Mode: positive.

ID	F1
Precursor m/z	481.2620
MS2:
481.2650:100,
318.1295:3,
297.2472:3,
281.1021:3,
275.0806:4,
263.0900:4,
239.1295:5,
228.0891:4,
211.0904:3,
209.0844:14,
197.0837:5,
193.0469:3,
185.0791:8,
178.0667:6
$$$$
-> Ion formula probably C20H42NaO11+. Another ion of the same compound would help confirm this. RT = 135 s

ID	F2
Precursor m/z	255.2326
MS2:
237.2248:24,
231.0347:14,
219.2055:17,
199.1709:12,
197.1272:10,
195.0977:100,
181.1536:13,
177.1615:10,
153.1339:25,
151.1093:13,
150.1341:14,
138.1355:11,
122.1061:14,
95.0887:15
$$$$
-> Ion formula C16H31O2+; adduct and structure open. This scan alone may not settle the call. Much of the strong signal is not assigned to this ion. RT = 151 s

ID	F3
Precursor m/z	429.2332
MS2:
429.2328:100 C18H37O11+ precursor,
415.2554:69,
401.2283:8,
341.1909:14,
265.1674:9,
235.1178:18 C10H19O6+ (C8H18O5 lost),
226.1054:62,
221.1338:13 C17H17+,
177.1141:33,
175.0994:12,
147.0639:19 C6H11O4+,
133.0853:34 C6H13O3+,
103.0394:63 C4H7O3+,
89.0599:15 C4H9O2+
$$$$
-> Ion formula C18H37O11+; adduct and structure open. Confidence 0.92. RT = 155 s

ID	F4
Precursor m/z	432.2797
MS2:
432.2798:82 C18H42NO10+ precursor,
430.2334:3,
416.2578:19,
415.2551:100 C18H39O10+ (NH3 lost),
341.2133:2,
327.2031:4,
303.0879:2,
283.1775:3,
221.1347:4,
177.1097:7,
175.0927:5,
171.1143:2,
133.0860:16 C6H13O3+,
102.0564:3
$$$$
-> Ion formula probably C18H42NO10+. Another ion of the same compound would help confirm this. Confidence 0.84. RT = 150 s

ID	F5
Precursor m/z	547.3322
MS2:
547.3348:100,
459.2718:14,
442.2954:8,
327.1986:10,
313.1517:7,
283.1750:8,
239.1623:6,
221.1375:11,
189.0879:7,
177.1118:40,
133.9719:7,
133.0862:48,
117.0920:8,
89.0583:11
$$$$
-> By mass alone: 117.0920 C6H13O2+, 89.0583 C4H9O2+. Possible markers: 89.0583 (polyethylene glycol unit). No formula scored well. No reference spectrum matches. RT = 163 s

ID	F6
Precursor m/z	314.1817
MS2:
298.1578:4,
297.1554:100 C12H25O8+ (NH3 lost),
283.1870:6,
269.1585:5 C11H25O7+ (CH3NO lost),
261.1313:5 C12H21O6+ (2 H2O + NH3 lost),
253.1143:4,
251.1512:5,
232.1511:5,
201.0494:4,
191.0956:8,
173.1348:4,
131.0732:12,
103.0442:14,
89.0585:10 C4H9O2+
$$$$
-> Likely formula C12H24O8 ([M+NH4]+, ion C12H28NO8+). This scan alone may not settle the call. Confidence 0.90. RT = 128 s

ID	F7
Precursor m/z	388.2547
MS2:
388.2546:29 C16H38NO9+ precursor,
386.2100:2,
373.2398:3,
372.2331:17,
371.2273:100 C16H35O9+ (NH3 lost),
353.2183:2,
327.2084:2,
327.1555:1,
309.1844:2,
283.1654:1,
177.1120:10 C8H17O4+ (piece *CCOCCOCCOCCO),
134.0911:1,
133.0866:11 C6H13O3+ (piece *CCOCCOCCO),
89.0600:5 C4H9O2+ (piece *CCOCCO)
$$$$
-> Likely Octaethylene glycol, OCCOCCOCCOCCOCCOCCOCCOCCO (C16H34O9, [M+NH4]+). Likely class: Organooxygen compounds. Confidence 0.89. RT = 147 s.
Possible structures for C16H34O9 [M+NH4]+ (probability): 0.89 Octaethylene glycol, OCCOCCOCCOCCOCCOCCOCCOCCO; 0.11 none of these

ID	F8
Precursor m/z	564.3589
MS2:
564.3605:100 C24H54NO13+ precursor,
548.3353:6,
547.3359:63 C24H51O13+ (NH3 lost),
503.2994:5,
408.1154:6,
371.2316:7,
365.0825:8,
342.0744:6,
247.1480:6 C19H19+,
239.0966:8,
179.1241:8,
135.1037:6,
133.0838:19,
89.0588:9 C4H9O2+ (piece *CCOCCO)
$$$$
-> Likely dodecaethylene glycol, OCCOCCOCCOCCOCCOCCOCCOCCOCCOCCOCCOCCO (C24H50O13, [M+NH4]+). This scan alone may not settle the call. Confidence 0.78. RT = 162 s.
Possible structures for C24H50O13 [M+NH4]+ (probability): 0.78 dodecaethylene glycol, OCCOCCOCCOCCOCCOCCOCCOCCOCCOCCOCCOCCO; 0.22 none of these

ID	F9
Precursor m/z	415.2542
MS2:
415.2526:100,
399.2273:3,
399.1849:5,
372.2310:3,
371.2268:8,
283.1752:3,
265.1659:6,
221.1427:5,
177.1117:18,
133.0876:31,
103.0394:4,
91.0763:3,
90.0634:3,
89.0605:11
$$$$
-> Likely Nonaethylene glycol, OCCOCCOCCOCCOCCOCCOCCOCCOCCO (C18H38O10, [M+H]+). RT = 150 s

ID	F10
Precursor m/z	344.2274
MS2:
344.2302:19 C14H34NO8+ precursor,
329.2077:13,
328.1989:20,
327.2015:100 C14H31O8+ (NH3 lost),
300.1946:11,
246.1463:22,
241.0771:11,
235.1266:9,
214.1212:25,
187.1083:20,
177.1135:21,
176.0894:10,
143.1091:10,
133.0824:19
$$$$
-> Ion formula probably C14H34NO8+. This scan alone may not settle the call. Confidence 0.87. RT = 130 s

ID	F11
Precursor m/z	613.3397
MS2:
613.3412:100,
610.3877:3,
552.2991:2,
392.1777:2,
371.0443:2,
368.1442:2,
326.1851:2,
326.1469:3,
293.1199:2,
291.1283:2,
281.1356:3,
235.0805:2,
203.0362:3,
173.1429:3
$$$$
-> Ion formula probably C26H54NaO14+. Another ion of the same compound would help confirm this. RT = 162 s

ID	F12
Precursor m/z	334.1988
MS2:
334.2028:50,
316.1861:16 C14H26N3O5+ (H2O lost),
270.1423:14 C12H20N3O4+ (C2H8O2 lost),
223.1699:12,
215.1275:26 C11H19O4+ (C3H9N3O2 lost),
201.1169:15,
175.0713:15 C6H11N2O4+ (C8H17NO2 lost),
173.1266:22,
171.1172:9 C13H15+ (CH13N3O6 lost),
161.1358:15,
160.1336:100 C8H18NO2+ (C6H10N2O4 lost),
149.0617:16,
138.0736:9,
135.1138:9 C5H15N2O2+ (C9H13NO4 lost)
$$$$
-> Likely formula C14H27N3O6 ([M+H]+, ion C14H28N3O6+). This scan alone may not settle the call. Confidence 0.78. RT = 155 s

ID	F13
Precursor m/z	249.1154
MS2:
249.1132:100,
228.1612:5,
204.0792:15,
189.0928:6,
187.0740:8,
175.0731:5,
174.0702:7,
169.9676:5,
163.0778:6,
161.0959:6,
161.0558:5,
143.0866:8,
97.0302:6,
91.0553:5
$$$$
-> By mass alone: 143.0866 C11H11+, 91.0553 C7H7+. Possible markers: 91.0553 (benzyl or tropylium). No formula scored well. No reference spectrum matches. RT = 162 s

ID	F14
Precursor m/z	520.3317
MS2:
520.3294:100 C22H50NO12+ precursor,
518.3016:10,
504.3124:19,
503.3083:81 C22H47O12+ (NH3 lost),
460.2885:12,
459.2894:12,
302.1496:10,
294.0609:10,
267.1194:12,
177.1124:19 C8H17O4+ (piece *CCOCCOCCOCCO),
134.0850:9,
133.0869:25 C6H13O3+ (piece *CCOCCOCCO),
120.0682:11,
103.0413:9
$$$$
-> Likely undecaethylene glycol, OCCOCCOCCOCCOCCOCCOCCOCCOCCOCCOCCO (C22H46O12, [M+NH4]+). This scan alone may not settle the call. Confidence 0.77. RT = 149 s.
Possible structures for C22H46O12 [M+NH4]+ (probability): 0.77 undecaethylene glycol, OCCOCCOCCOCCOCCOCCOCCOCCOCCOCCOCCO; 0.23 none of these

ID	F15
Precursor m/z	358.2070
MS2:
358.2074:21 C15H28N5O5+ precursor,
341.1803:100 C15H25N4O5+ (NH3 lost),
271.1599:15,
241.1198:16,
239.1491:16 C11H19N4O2+ (C4H9NO3 lost),
229.1234:21,
215.1004:17,
208.0980:15 C11H14NO3+ (C4H14N4O2 lost),
202.0951:18,
182.1443:18,
133.0846:26,
114.0526:20,
103.0423:35,
102.0606:21
$$$$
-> Likely formula C15H27N5O5 ([M+H]+, ion C15H28N5O5+). This scan alone may not settle the call. Confidence 0.73. RT = 133 s

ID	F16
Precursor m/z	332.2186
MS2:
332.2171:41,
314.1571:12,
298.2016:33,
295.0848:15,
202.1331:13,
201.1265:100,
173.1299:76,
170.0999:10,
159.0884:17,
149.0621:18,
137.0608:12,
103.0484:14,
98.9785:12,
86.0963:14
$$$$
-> Ion formula probably C15H30N3O5+. This scan alone may not settle the call. RT = 161 s

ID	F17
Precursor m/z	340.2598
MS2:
340.2596:100 C18H34N3O3+ precursor,
323.2621:3,
323.1994:2,
322.2480:27 C18H32N3O2+ (H2O lost),
318.0666:2,
280.1795:3,
227.1770:14,
210.1672:3,
209.1643:15 C12H21N2O+ (C6H13NO2 lost),
205.0856:2,
194.0049:2,
171.1195:2,
114.0929:3,
96.0808:2 C6H10N+
$$$$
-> Tentatively O=C1CCCCCNC(=O)CCCCCNC(=O)CCCCCN1 (C18H33N3O3, [M+H]+). This scan alone may not settle the call. Confidence 0.69. RT = 146 s.
Possible structures for C18H33N3O3 [M+H]+ (probability): 0.69 O=C1CCCCCNC(=O)CCCCCNC(=O)CCCCCN1; 0.31 none of these

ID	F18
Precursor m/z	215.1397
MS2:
215.1392:32 C10H19N2O3+ precursor,
198.1254:3,
197.1282:24 C10H17N2O2+ (H2O lost),
196.1286:3,
172.1339:100 C9H18NO2+ (HNCO lost),
170.1524:3,
155.1287:14,
155.1100:3,
154.1240:64,
137.0970:6 C9H13O+ (CH6N2O2 lost),
114.0898:4,
109.1009:2
$$$$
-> Tentatively Dethiobiotin, CC1NC(=O)NC1CCCCCC(=O)O or a related isomer (C10H18N2O3, [M+H]+). Confidence 0.50. RT = 153 s.
Possible structures for C10H18N2O3 [M+H]+ (probability): 0.39 Dethiobiotin, CC1NC(=O)NC1CCCCCC(=O)O; 0.16 2-[1-[(carbamoylamino)methyl]cyclohexyl]acetic acid, NC(=O)NCC1(CC(=O)O)CCCCC1; 0.45 none of these

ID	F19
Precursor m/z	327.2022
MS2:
327.2016:100 C14H31O8+ precursor,
325.2740:2,
325.1723:3,
283.1749:6 C12H27O7+ (C2H4O lost),
239.1475:4 C10H23O6+ (C4H8O2 lost),
221.1399:4,
177.1139:22,
173.0565:2,
134.1003:2,
133.0862:29 C6H13O3+ (C8H18O5 lost),
117.0544:2 C5H9O3+,
97.0671:2,
94.0666:2,
89.0598:11 C4H9O2+
$$$$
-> Tentatively heptaethylene glycol, OCCOCCOCCOCCOCCOCCOCCO (C14H30O8, [M+H]+). Likely class: Organooxygen compounds. This scan alone may not settle the call. Confidence 0.57. RT = 137 s.
Possible structures for C14H30O8 [M+H]+ (probability): 0.57 heptaethylene glycol, OCCOCCOCCOCCOCCOCCOCCO; 0.43 none of these

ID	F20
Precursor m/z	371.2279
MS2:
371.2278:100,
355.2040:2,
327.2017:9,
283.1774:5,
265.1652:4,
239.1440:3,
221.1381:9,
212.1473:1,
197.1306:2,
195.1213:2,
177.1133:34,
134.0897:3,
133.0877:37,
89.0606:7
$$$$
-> Ion formula C16H35O9+; adduct and structure open. This scan alone may not settle the call. RT = 147 s

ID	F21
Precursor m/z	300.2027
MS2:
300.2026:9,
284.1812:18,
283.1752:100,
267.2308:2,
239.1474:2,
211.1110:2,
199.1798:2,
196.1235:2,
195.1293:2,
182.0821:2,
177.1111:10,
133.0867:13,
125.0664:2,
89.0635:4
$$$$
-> Precursor loses NH3 to 283.1752. No formula scored well. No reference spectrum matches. RT = 127 s

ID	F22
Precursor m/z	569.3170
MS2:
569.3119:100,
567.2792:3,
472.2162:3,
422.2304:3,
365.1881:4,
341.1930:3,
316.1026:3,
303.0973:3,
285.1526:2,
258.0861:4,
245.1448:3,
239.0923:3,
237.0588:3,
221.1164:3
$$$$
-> Ion formula probably C24H50NaO13+. Another ion of the same compound would help confirm this. RT = 151 s

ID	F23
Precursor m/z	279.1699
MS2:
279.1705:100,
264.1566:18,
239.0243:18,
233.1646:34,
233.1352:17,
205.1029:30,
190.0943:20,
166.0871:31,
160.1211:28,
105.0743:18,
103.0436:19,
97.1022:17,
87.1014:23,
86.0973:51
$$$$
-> Likely formula C15H22N2O3 ([M+H]+, ion C15H23N2O3+). RT = 151 s

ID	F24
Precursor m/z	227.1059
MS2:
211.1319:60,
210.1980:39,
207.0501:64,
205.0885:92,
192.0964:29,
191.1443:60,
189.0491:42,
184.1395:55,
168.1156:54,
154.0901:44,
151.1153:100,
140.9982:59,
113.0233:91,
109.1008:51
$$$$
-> Ion formula probably C15H15O2+. Another ion of the same compound would help confirm this. RT = 155 s

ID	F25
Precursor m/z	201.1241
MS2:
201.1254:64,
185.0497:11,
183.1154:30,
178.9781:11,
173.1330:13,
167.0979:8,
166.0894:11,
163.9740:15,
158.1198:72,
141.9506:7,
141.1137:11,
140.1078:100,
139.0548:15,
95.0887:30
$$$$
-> By mass alone: 140.1078 C8H14NO+. No formula scored well. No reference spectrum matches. RT = 128 s

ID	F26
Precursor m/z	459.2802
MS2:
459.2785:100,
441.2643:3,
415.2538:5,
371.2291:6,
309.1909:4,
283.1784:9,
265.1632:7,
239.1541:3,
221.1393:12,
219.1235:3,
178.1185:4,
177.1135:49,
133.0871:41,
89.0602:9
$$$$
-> Ion formula C20H43O11+; adduct and structure open. This scan alone may not settle the call. RT = 159 s

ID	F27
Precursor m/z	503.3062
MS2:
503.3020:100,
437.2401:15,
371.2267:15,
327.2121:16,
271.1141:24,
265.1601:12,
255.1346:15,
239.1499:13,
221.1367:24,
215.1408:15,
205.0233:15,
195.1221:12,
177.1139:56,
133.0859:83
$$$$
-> Likely undecaethylene glycol, OCCOCCOCCOCCOCCOCCOCCOCCOCCOCCOCCO (C22H46O12, [M+H]+). RT = 154 s

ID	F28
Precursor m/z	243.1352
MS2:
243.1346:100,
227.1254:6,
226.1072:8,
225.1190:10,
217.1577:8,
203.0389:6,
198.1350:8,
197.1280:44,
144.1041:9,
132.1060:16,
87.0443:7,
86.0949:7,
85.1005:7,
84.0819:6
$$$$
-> Ion formula C11H19N2O4+; adduct and structure open. This scan alone may not settle the call. RT = 143 s

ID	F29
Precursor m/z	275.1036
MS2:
275.1027:53 C14H15N2O4+ precursor,
259.0925:5,
258.0627:6,
232.1590:12,
231.1189:7,
229.1010:8,
227.2034:6,
202.0863:100 C12H12NO2+ (C2H3NO2 lost),
200.1253:6,
184.0748:15 C12H10NO+ (C2H5NO3 lost),
168.0820:11,
160.0999:11,
159.0951:45,
156.0842:12
$$$$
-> Likely formula C14H14N2O4 ([M+H]+, ion C14H15N2O4+). This scan alone may not settle the call. Confidence 0.85. RT = 132 s.
Possible structures for C14H14N2O4 [M+H]+ (probability): 0.12 CC1(C(=O)O)NC(C(=O)O)Cc2c1[nH]c1ccccc21; 0.09 O=C(O)CC1NC(C(=O)O)Cc2c1[nH]c1ccccc21 (in silico); 0.79 none of these

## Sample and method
Source: Homo sapiens
Instrument: maXis
Study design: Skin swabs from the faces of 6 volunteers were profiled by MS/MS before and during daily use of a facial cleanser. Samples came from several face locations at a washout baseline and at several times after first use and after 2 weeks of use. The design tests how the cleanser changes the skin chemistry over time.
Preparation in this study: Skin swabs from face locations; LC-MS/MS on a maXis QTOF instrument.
Time: day 14, 4 hours after use
Treatment: Colgate facial cleanser
Material: facial skin swab
Study: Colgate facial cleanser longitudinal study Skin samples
